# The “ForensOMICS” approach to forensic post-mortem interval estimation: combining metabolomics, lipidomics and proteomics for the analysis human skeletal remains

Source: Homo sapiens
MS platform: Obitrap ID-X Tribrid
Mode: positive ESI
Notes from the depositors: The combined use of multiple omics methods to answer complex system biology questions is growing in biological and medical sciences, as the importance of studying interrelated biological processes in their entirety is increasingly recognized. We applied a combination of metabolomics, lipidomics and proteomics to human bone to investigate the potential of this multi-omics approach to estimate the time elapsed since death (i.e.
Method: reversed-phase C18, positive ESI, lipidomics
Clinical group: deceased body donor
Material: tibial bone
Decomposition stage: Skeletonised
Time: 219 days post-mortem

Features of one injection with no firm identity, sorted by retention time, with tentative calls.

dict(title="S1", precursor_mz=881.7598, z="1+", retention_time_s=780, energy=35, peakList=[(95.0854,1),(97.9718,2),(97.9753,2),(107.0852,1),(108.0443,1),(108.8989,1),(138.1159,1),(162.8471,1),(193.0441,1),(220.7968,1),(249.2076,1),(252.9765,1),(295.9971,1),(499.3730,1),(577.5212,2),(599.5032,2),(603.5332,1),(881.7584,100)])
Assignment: The ion is C55H102NaO6+. A better scan would help confirm this.

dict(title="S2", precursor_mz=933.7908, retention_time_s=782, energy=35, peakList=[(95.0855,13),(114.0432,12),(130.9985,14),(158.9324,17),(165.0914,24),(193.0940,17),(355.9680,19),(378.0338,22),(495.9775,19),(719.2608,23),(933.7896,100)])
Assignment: Tentative composition C61H105O6+. A better scan would help confirm this.

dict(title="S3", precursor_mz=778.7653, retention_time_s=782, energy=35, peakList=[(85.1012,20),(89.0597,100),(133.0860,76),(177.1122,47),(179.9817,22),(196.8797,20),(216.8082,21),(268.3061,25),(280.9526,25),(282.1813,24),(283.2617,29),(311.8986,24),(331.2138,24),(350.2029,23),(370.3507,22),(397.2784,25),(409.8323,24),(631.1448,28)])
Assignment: Small ions: 89.0597 C4H9O2+, 85.1012 C6H13+. The spectrum may be mixed.

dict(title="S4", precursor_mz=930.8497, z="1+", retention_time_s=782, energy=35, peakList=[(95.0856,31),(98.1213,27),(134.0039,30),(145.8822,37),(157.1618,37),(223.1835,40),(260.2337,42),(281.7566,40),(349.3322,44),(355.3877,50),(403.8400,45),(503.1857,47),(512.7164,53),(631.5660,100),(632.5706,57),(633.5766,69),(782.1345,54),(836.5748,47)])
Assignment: Tentative composition C59H112NO6+.

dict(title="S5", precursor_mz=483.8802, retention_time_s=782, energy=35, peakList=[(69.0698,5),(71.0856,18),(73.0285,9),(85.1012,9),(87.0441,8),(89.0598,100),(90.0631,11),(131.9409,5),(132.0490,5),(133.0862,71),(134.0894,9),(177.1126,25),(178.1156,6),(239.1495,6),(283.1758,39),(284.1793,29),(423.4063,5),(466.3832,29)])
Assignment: Small ions: 89.0598 C4H9O2+, 87.0441 C4H7O2+, 85.1012 C6H13+, 73.0285 C3H5O2+, 71.0856 C5H11+, 69.0698 C5H9+. The spectrum may be mixed.

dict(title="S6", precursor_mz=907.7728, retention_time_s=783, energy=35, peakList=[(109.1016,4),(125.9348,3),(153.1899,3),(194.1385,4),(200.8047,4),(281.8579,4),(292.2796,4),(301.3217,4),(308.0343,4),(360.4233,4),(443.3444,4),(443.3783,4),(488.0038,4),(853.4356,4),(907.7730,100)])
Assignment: The ion is C57H104NaO6+. A better scan would help confirm this.

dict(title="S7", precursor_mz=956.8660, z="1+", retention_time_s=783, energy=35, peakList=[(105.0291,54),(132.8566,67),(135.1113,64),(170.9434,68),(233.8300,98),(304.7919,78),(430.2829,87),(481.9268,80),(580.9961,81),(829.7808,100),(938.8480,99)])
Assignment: Ion C61H114NO6+, likely [M+NH4]+ of C61H110O6; structure open. Much of the strong signal is not assigned to this ion.

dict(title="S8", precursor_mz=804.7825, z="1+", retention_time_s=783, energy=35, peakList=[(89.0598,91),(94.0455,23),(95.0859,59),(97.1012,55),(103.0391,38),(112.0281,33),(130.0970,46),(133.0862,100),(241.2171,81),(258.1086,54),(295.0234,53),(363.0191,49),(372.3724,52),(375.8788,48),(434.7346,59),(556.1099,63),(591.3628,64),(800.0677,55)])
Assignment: Tentative composition C52H102NO4+. This ion alone may not settle the call. The spectrum may be mixed.

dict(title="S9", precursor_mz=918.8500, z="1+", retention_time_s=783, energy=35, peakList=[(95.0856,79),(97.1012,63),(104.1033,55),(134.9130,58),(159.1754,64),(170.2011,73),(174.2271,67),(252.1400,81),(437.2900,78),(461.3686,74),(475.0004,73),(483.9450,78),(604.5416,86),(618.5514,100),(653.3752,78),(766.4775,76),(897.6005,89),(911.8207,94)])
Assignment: Tentative composition C58H112NO6+. Much of the strong signal is not assigned to this ion.

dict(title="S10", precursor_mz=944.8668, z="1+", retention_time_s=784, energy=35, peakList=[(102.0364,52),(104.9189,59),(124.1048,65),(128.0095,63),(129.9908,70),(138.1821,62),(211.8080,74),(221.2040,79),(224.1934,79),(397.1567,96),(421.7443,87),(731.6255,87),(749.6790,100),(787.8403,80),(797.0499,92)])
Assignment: Tentative composition C60H114NO6+. Much of the strong signal is not assigned to this ion.

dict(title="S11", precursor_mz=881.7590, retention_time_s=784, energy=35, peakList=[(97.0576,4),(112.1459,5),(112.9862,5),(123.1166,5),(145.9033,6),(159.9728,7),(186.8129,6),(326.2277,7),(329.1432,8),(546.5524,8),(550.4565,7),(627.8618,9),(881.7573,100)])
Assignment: The ion is C55H102NaO6+. A better scan would help confirm this. The spectrum may be mixed.

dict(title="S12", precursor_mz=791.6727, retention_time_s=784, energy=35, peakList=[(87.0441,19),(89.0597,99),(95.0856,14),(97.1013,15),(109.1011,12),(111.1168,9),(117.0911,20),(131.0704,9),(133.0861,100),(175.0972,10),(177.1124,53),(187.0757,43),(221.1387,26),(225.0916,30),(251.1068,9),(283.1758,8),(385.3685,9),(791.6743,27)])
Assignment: Small ions: 131.0704 C6H11O3+, 117.0911 C6H13O2+, 111.1168 C8H15+, 109.1011 C8H13+, 97.1013 C7H13+, 95.0856 C7H11+, 89.0597 C4H9O2+, 87.0441 C4H7O2+. The spectrum may be mixed.

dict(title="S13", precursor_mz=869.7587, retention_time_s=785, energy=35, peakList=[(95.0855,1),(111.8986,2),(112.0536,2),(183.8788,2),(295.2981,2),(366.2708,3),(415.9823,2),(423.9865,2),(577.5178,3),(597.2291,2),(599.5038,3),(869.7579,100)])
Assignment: Tentative composition C56H101O6+. A better scan would help confirm this.

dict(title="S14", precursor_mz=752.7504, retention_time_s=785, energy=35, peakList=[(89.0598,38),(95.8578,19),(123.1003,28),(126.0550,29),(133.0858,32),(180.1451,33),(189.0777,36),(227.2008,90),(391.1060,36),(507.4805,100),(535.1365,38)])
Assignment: Small ions: 126.0550 C6H8NO2+, 89.0598 C4H9O2+.

dict(title="S15", precursor_mz=834.7933, retention_time_s=785, energy=35, peakList=[(89.0598,100),(117.0913,13,"C6H13O2+"),(123.9145,11),(133.0861,91),(138.1479,12),(156.8008,12),(158.0550,13),(177.1120,47),(207.1251,13,"C12H17NO2+•"),(227.2010,22,"C14H27O2+"),(363.6945,16),(428.2888,18),(535.5101,57,"C35H67O3+"),(563.5416,31,"C37H71O3+"),(635.3848,33),(720.1860,21),(794.4553,17),(817.5925,54)])
Assignment: Tentative composition C53H104NO5+.

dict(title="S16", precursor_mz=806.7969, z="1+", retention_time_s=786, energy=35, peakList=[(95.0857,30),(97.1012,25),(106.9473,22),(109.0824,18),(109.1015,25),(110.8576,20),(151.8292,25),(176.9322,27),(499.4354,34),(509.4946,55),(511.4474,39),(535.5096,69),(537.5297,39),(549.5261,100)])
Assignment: Small ions: 109.1015 C8H13+, 97.1012 C7H13+, 95.0857 C7H11+.

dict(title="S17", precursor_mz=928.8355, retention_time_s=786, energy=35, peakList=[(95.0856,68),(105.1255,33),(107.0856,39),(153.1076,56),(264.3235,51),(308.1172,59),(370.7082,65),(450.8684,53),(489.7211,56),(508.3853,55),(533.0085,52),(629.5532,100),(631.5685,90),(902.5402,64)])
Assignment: Tentative composition C59H110NO6+.

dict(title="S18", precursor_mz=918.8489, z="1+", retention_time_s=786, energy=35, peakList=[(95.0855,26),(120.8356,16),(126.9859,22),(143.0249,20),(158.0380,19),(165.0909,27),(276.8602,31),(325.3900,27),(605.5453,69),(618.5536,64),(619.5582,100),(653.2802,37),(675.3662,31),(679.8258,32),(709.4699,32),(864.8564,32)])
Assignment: The ion is C58H112NO6+. A better scan would help confirm this.

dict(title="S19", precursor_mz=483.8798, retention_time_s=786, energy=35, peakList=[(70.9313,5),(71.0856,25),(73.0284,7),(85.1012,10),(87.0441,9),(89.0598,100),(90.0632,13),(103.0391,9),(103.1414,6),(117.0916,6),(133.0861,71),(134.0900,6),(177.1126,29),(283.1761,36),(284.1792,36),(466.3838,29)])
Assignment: Small ions: 117.0916 C6H13O2+, 103.0391 C4H7O3+, 89.0598 C4H9O2+, 87.0441 C4H7O2+, 85.1012 C6H13+, 73.0284 C3H5O2+, 71.0856 C5H11+. The spectrum may be mixed.

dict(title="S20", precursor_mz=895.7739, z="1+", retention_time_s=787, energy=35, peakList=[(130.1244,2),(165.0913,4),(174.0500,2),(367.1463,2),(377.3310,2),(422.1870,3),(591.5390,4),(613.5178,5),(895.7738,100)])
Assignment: Tentative composition C56H104NaO6+.

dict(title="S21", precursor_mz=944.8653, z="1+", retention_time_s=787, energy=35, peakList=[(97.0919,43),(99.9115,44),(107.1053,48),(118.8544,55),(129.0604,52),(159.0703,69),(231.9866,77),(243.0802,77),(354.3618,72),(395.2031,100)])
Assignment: Tentative composition C60H114NO6+. Much of the strong signal is not assigned to this ion.

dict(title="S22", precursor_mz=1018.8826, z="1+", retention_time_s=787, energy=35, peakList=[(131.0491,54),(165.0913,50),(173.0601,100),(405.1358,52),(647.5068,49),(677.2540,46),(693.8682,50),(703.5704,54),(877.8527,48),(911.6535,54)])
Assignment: Ion C66H116NO6+, likely [M+NH4]+ of C66H112O6; structure open.

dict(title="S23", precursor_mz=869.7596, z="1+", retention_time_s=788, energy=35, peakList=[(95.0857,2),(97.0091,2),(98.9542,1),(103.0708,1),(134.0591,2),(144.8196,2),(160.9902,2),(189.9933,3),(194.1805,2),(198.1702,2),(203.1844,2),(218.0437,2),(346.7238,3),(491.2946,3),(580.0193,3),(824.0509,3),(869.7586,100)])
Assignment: The ion is C54H102NaO6+. A better scan would help confirm this.

dict(title="S24", precursor_mz=429.3742, retention_time_s=788, energy=35, peakList=[(73.9774,10),(85.9223,10),(116.9747,11),(163.1117,18,"C11H15O+"),(165.0914,100,"C10H13O2+"),(250.9675,11),(322.3882,13),(338.3430,11),(429.3747,54,"C29H49O2+ (precursor)")])
Assignment: Tentative composition C29H49O2+. May be an in-source fragment.

dict(title="S25", precursor_mz=843.7430, retention_time_s=788, energy=35, peakList=[(89.0597,18),(111.9896,4),(115.0038,3),(117.0914,4,"C6H13O2+"),(133.0859,19),(139.1505,4),(177.1124,6),(221.1390,6),(329.1620,6),(811.4208,7),(843.7418,100,"C52H100NaO6+ (precursor)")])
Assignment: Tentative composition C52H100NaO6+. The spectrum may be mixed.
